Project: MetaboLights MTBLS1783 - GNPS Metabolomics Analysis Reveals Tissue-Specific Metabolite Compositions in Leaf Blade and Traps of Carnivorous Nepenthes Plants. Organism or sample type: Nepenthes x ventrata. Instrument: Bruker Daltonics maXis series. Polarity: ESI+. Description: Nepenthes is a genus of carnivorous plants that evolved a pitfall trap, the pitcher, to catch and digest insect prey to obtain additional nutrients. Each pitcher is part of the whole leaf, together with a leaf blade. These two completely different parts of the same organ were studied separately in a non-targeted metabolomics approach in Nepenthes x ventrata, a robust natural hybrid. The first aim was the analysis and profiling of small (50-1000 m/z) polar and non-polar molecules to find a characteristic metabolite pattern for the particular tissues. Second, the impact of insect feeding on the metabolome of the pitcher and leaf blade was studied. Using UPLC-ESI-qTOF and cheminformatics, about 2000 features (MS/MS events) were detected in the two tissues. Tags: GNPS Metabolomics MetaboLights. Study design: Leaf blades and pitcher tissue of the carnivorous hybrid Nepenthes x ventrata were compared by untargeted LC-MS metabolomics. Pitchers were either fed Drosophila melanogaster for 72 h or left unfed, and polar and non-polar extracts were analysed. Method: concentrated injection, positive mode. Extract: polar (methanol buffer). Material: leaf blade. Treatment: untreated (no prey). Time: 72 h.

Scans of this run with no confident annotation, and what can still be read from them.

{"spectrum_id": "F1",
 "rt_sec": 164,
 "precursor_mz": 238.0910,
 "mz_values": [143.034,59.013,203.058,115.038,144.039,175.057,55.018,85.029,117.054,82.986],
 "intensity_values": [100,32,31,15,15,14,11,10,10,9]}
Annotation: C8H16NO7+; most likely C8H12O7 as [M+NH4]+. No structure assigned. A better scan would help confirm this. Confidence 0.93.
Annotated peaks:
143.034: C6H7O4+
117.054: C5H9O3+
115.038: C5H7O3+
85.029: C4H5O2+
59.013: C2H3O2+
55.018: C3H3O+

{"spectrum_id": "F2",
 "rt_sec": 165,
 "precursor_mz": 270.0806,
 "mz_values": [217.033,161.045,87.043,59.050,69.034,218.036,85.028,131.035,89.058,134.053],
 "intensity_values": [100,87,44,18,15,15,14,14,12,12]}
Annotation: Fragments with one fitting formula: 87.043 C4H7O2+, 85.028 C4H5O2+, 59.050 C3H7O+. No confident formula. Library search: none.

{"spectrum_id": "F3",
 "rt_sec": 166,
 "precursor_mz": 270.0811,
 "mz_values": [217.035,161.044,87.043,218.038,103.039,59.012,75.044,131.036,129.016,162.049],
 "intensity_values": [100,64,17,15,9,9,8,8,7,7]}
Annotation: C8H16NO9+; most likely C8H12O9 as [M+NH4]+. No structure assigned. Confidence 0.89.
Annotated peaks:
217.035: C8H9O7+
161.044: C6H9O5+
103.039: C4H7O3+
75.044: C3H7O2+
59.012: C2H3O2+

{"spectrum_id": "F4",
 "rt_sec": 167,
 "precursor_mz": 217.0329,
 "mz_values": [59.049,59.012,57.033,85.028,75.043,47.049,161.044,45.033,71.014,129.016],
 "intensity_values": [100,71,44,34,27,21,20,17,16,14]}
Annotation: Best ion formula, uncertain: C8H9O7+.

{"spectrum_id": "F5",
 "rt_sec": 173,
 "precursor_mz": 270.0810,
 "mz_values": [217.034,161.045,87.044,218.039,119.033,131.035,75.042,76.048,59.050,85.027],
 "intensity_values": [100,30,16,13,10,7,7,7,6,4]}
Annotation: C8H16NO9+; most likely C8H12O9 as [M+NH4]+. No structure assigned. Confidence 0.90.
Annotated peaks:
217.034: C8H9O7+
161.045: C6H9O5+
131.035: C5H7O4+
119.033: C4H7O4+
87.044: C4H7O2+
85.027: C4H5O2+
59.050: C3H7O+

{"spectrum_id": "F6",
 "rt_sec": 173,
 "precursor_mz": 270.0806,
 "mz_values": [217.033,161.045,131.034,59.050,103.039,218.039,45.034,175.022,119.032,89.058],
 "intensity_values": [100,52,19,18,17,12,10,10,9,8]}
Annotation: Fragments with one fitting formula: 103.039 C4H7O3+, 45.034 C2H5O+. No confident formula. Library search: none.

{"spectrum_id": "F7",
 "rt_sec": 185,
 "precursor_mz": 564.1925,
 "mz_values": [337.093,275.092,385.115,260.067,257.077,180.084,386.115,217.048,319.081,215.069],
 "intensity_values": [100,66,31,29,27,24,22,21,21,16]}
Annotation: No confident formula. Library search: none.

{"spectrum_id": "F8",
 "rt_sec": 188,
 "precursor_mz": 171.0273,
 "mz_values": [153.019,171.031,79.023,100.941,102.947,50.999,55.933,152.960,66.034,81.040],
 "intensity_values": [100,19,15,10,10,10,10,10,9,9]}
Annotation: Likely Phloroglucinol carboxylic acid, O=C(O)c1c(O)cc(O)cc1O (C7H6O5, [M+H]+). A better scan would help confirm this. Confidence 0.70.
Possible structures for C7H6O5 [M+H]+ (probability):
Phloroglucinol carboxylic acid, O=C(O)c1c(O)cc(O)cc1O 0.70
4-hydroxy-2-methyl-6-oxopyran-3-carboxylic acid, Cc1oc(=O)cc(O)c1C(=O)O 0.05
not listed 0.25
Annotated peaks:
153.019: C7H5O4+

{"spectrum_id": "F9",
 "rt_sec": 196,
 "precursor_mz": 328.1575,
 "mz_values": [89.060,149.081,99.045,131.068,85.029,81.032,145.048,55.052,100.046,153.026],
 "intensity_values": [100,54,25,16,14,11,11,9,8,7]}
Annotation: Fragments with one fitting formula: 99.045 C5H7O2+, 89.060 C4H9O2+, 85.029 C4H5O2+. Possible markers: 89.060 (polyethylene glycol unit). No confident formula. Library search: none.

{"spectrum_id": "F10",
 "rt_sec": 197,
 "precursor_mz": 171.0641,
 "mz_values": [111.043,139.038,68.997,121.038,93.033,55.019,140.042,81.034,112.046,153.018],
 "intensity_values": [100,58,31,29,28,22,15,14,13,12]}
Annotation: C8H11O4+; most likely C8H10O4 as [M+H]+. No structure assigned. A better scan would help confirm this. Confidence 0.70.
Possible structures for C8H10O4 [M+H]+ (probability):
COc1cc(O)cc(OC)c1O 0.28
4,5-dimethoxybenzene-1,3-diol, COc1cc(O)cc(O)c1OC 0.03
not listed 0.69
Annotated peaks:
139.038: C7H7O3+
111.043: C6H7O2+
93.033: C6H5O+
81.034: C5H5O+
68.997: C3HO2+

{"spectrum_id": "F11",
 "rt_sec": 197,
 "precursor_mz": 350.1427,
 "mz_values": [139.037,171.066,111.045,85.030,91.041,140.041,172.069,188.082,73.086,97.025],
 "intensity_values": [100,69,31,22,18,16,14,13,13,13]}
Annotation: Best ion formula, uncertain: C12H25NNaO9+. This ion alone may not settle the call.

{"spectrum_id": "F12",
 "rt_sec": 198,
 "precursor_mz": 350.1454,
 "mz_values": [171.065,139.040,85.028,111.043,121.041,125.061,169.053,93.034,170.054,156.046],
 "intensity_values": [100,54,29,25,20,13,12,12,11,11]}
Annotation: Fragments with one fitting formula: 139.040 C7H7O3+, 85.028 C4H5O2+. No confident formula. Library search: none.

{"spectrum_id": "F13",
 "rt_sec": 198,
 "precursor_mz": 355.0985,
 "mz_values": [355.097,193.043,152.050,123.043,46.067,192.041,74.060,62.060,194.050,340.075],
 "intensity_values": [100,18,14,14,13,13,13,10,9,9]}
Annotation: C14H20NaO9+; most likely C14H20O9 as [M+Na]+. No structure assigned.

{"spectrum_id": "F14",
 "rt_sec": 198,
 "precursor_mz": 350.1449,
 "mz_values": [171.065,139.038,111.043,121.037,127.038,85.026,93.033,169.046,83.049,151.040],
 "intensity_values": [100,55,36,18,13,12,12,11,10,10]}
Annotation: C14H24NO9+; most likely C14H20O9 as [M+NH4]+. No structure assigned. A better scan would help confirm this. Confidence 0.81.
Possible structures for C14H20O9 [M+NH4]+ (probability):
Koaburaside, COc1cc(OC2OC(CO)C(O)C(O)C2O)cc(OC)c1O 0.18
COc1ccc(O)c(OC2OC(CO)C(O)C(O)C2O)c1OC 0.06
COc1cc(OC2OC(CO)C(O)C(O)C2O)cc(O)c1OC 0.05
Leonuriside A, COc1cc(O)cc(OC)c1OC1OC(CO)C(O)C(O)C1O 0.03
not listed 0.68
Annotated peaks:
171.065: C8H11O4+
139.038: C7H7O3+
127.038: C6H7O3+
111.043: C6H7O2+
93.033: C6H5O+
83.049: C5H7O+

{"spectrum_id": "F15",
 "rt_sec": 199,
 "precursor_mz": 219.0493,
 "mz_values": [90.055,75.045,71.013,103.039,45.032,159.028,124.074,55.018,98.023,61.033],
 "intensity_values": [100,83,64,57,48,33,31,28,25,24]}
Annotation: Neutral losses: C2H4O2 to 159.028. Fragments with one fitting formula: 103.039 C4H7O3+, 98.023 C4H4NO2+, 75.045 C3H7O2+, 71.013 C3H3O2+, 55.018 C3H3O+. No confident formula. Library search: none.

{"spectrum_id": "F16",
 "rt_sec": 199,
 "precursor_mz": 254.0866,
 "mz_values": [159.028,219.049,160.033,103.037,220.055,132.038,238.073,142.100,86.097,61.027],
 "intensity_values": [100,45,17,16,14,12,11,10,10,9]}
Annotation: Best ion formula, uncertain: C8H16NO8+. Confidence 0.63.
Annotated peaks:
219.049: C8H11O7+
159.028: C6H7O5+
86.097: C5H12N+

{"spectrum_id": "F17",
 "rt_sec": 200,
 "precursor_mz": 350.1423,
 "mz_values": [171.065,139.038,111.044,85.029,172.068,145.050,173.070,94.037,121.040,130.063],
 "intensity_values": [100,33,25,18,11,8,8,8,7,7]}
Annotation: C14H24NO9+; most likely C14H20O9 as [M+NH4]+. No structure assigned. A better scan would help confirm this. Confidence 0.84.
Possible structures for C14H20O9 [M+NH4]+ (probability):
Koaburaside, COc1cc(OC2OC(CO)C(O)C(O)C2O)cc(OC)c1O 0.28
COc1ccc(O)c(OC2OC(CO)C(O)C(O)C2O)c1OC 0.11
COc1cc(OC2OC(CO)C(O)C(O)C2O)cc(O)c1OC 0.08
COc1cccc(OOC2OC(CO)C(O)C(O)C2O)c1OC 0.03
not listed 0.50
Annotated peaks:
171.065: C8H11O4+
139.038: C7H7O3+
111.044: C6H7O2+

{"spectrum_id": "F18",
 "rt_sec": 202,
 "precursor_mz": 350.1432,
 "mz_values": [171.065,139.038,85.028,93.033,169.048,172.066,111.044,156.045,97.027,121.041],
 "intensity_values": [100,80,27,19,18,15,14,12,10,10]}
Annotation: C14H24NO9+; most likely C14H20O9 as [M+NH4]+. No structure assigned. Confidence 0.84.
Possible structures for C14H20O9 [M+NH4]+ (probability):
Koaburaside, COc1cc(OC2OC(CO)C(O)C(O)C2O)cc(OC)c1O 0.32
COc1ccc(O)c(OC2OC(CO)C(O)C(O)C2O)c1OC 0.07
Leonuriside A, COc1cc(O)cc(OC)c1OC1OC(CO)C(O)C(O)C1O 0.04
COc1cc(OC2OC(CO)C(O)C(O)C2O)cc(O)c1OC 0.04
not listed 0.53
Annotated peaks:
171.065: C8H11O4+
111.044: C6H7O2+
93.033: C6H5O+
85.028: C4H5O2+

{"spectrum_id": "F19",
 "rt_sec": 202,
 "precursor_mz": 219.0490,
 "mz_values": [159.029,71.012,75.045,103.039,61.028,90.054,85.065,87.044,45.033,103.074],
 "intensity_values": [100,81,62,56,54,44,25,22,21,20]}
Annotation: C8H11O7+; most likely C8H10O7 as [M+H]+. No structure assigned. Confidence 0.84.
Annotated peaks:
159.029: C6H7O5+
103.039: C4H7O3+
87.044: C4H7O2+
85.065: C5H9O+
75.045: C3H7O2+
71.012: C3H3O2+
61.028: C2H5O2+
45.033: C2H5O+

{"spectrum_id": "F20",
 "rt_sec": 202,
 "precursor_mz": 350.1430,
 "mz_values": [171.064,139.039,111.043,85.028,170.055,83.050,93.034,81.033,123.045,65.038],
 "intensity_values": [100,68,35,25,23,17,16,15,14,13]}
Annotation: C14H24NO9+; most likely C14H20O9 as [M+NH4]+. No structure assigned.

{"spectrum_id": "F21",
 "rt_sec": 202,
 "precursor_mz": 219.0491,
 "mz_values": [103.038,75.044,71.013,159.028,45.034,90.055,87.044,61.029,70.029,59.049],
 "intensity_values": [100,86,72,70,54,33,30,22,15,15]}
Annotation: C8H11O7+; most likely C8H10O7 as [M+H]+. No structure assigned. Confidence 0.84.
Annotated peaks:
159.028: C6H7O5+
103.038: C4H7O3+
87.044: C4H7O2+
75.044: C3H7O2+
71.013: C3H3O2+
61.029: C2H5O2+
59.049: C3H7O+
45.034: C2H5O+

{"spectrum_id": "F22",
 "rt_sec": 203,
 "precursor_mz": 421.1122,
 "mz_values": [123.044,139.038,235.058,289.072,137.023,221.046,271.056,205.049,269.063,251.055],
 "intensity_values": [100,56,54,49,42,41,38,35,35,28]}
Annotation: Composition C20H21O10+; not identified further. A better scan would help confirm this.

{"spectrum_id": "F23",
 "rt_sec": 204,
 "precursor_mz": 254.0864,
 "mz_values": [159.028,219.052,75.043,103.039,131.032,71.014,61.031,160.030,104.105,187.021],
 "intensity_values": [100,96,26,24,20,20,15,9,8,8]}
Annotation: Best ion formula, uncertain: C8H16NO8+. A better scan would help confirm this.

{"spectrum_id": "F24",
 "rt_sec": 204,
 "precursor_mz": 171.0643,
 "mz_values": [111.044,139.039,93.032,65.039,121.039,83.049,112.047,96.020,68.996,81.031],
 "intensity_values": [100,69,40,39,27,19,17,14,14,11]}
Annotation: C8H11O4+; most likely C8H10O4 as [M+H]+. No structure assigned. A better scan would help confirm this. Confidence 0.86.
Annotated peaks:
139.039: C7H7O3+
111.044: C6H7O2+
96.020: C5H4O2+•
83.049: C5H7O+
68.996: C3HO2+
65.039: C5H5+

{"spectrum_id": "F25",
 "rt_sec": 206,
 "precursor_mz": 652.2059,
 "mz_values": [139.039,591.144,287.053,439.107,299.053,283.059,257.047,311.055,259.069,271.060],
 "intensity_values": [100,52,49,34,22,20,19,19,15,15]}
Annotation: Best ion formula, uncertain: C26H38NO18+. Confidence 0.60.
Annotated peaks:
591.144: C23H29NO17+•
439.107: C16H23O14+
311.055: C17H11O6+
299.053: C16H11O6+
287.053: C15H11O6+
283.059: C16H11O5+
271.060: C15H11O5+
259.069: C10H13NO7+•
139.039: C7H7O3+

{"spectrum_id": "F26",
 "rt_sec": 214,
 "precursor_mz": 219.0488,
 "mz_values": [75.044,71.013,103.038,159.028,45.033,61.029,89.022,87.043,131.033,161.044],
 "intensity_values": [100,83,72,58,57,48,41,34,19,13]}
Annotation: C8H11O7+; most likely C8H10O7 as [M+H]+. No structure assigned. Confidence 0.86.
Annotated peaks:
161.044: C6H9O5+
159.028: C6H7O5+
131.033: C5H7O4+
103.038: C4H7O3+
87.043: C4H7O2+
75.044: C3H7O2+
71.013: C3H3O2+
61.029: C2H5O2+
45.033: C2H5O+

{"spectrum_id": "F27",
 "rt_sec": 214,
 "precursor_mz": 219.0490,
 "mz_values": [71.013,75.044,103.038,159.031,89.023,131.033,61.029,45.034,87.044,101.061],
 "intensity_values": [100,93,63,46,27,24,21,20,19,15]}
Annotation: Best ion formula, uncertain: C8H11O7+. This spectrum alone may not be enough to confirm it. Confidence 0.74.
Annotated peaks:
131.033: C5H7O4+
89.023: C3H5O3+
87.044: C4H7O2+
75.044: C3H7O2+
71.013: C3H3O2+
61.029: C2H5O2+
45.034: C2H5O+

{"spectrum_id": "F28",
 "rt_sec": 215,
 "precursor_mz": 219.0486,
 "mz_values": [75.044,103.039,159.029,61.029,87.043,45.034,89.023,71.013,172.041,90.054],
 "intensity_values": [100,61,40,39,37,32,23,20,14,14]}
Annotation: C8H11O7+; most likely C8H10O7 as [M+H]+. No structure assigned. Confidence 0.85.
Annotated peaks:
159.029: C6H7O5+
103.039: C4H7O3+
89.023: C3H5O3+
87.043: C4H7O2+
75.044: C3H7O2+
71.013: C3H3O2+
61.029: C2H5O2+
45.034: C2H5O+

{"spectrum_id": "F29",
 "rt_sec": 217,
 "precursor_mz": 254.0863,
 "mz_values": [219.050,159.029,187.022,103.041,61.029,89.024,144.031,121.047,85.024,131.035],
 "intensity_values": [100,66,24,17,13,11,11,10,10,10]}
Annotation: Best ion formula, uncertain: C8H16NO8+. A better scan would help confirm this. Confidence 0.84.
Annotated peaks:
219.050: C8H11O7+
159.029: C6H7O5+
131.035: C5H7O4+
103.041: C7H5N+•
89.024: C3H5O3+
61.029: C2H5O2+

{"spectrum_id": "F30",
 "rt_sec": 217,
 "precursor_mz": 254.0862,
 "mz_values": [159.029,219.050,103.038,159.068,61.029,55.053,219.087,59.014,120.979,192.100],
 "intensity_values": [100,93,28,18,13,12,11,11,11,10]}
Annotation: Best ion formula, uncertain: C8H16NO8+. A better scan would help confirm this. Confidence 0.84.
Annotated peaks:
219.050: C8H11O7+
159.029: C6H7O5+
61.029: C2H5O2+
55.053: C4H7+

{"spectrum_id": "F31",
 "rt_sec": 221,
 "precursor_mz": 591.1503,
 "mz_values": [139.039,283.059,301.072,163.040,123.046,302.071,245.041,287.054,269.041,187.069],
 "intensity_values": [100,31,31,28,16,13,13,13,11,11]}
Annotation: Best ion formula, uncertain: C28H31O12S+. Confidence 0.60.
Annotated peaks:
301.072: C13H17O6S+
287.054: C15H11O6+
283.059: C16H11O5+
245.041: C17H9S+
139.039: C7H7O3+

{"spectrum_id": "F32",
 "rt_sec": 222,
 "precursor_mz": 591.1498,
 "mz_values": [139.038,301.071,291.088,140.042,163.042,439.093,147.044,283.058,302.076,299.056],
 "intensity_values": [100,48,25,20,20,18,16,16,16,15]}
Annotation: Best ion formula, uncertain: C31H27O12+. A better scan would help confirm this. Confidence 0.74.
Annotated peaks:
301.071: C16H13O6+
299.056: C16H11O6+
283.058: C16H11O5+
147.044: C9H7O2+
139.038: C7H7O3+

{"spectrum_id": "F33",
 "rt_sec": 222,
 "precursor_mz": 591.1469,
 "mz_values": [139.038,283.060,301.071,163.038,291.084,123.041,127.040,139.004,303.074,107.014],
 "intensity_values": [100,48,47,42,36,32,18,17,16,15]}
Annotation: Best ion formula, uncertain: C31H27O12+. A better scan would help confirm this.

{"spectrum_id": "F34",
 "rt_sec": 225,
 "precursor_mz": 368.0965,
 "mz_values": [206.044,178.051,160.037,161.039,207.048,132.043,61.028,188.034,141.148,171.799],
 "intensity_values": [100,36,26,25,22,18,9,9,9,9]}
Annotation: C16H18NO9+; most likely C16H17NO9 as [M+H]+. No structure assigned. A better scan would help confirm this. Confidence 0.92.
Possible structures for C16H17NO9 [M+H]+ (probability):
Xanthurenate-8-O-glucoside, O=C(O)c1cc(O)c2cccc(OC3OC(CO)C(O)C(O)C3O)c2n1 0.15
not listed 0.85
Annotated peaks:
206.044: C10H8NO4+
188.034: C10H6NO3+
61.028: C2H5O2+
